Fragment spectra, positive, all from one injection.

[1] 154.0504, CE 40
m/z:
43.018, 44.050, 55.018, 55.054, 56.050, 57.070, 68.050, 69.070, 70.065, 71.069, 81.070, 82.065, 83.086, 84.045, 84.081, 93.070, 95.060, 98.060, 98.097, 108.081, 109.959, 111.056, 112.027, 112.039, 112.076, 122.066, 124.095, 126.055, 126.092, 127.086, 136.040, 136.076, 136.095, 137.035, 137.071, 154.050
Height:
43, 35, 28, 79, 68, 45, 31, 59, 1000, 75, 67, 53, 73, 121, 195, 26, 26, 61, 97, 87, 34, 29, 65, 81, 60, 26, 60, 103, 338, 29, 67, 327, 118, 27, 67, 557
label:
C2H3O+ (C5H5NO2 lost), -, -, C4H7+ (C3HNO3 lost), C3H6N+ (C4H2O3 lost), -, -, -, C4H8N+ (C3O3 lost), -, -, C5H8N+ (C2O3 lost), -, C4H6NO+ (C3H2O2 lost), -, -, -, C5H8NO+ (C2O2 lost), -, -, -, -, -, C5H6NO2+ (C2H2O lost), -, -, -, C6H8NO2+ (CO lost), -, -, C7H6NO2+ (H2O lost), -, -, -, -, C7H8NO3+ (precursor)
Call: C7H8NO3+; most likely C7H7NO3 as [M+H]+. No structure assigned. Estimated probability 0.71.

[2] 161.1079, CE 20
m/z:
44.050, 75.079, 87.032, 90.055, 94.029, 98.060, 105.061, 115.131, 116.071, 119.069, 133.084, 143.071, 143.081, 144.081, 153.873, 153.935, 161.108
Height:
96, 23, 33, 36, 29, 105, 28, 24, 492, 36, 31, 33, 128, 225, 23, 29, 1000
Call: C10H13N2+; most likely C10H12N2 as [M+H]+. No structure assigned.

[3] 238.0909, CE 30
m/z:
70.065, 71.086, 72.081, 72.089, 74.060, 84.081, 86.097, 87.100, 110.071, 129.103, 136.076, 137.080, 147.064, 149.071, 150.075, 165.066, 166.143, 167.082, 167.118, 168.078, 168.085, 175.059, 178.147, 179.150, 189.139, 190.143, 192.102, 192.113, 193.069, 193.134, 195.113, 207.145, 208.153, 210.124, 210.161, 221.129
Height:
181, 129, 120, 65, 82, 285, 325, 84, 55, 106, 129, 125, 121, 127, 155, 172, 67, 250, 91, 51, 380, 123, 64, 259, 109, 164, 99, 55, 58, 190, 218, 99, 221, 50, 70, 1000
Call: Best ion formula, uncertain: C11H13N2O4+. The selected precursor is its M+1 isotope peak.

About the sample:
Sample origin: Bacteroides uniformis
Mass spectrometer: Thermo Orbitrap Exploris 480
Preparation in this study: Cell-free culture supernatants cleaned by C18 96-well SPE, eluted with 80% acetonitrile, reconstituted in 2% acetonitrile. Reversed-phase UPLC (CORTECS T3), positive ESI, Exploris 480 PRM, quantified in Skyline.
Sample: strain: strain D6; medium: tryptic soy broth; material: culture supernatant; condition: MECFS; sample source: Human gut bacteria
Title: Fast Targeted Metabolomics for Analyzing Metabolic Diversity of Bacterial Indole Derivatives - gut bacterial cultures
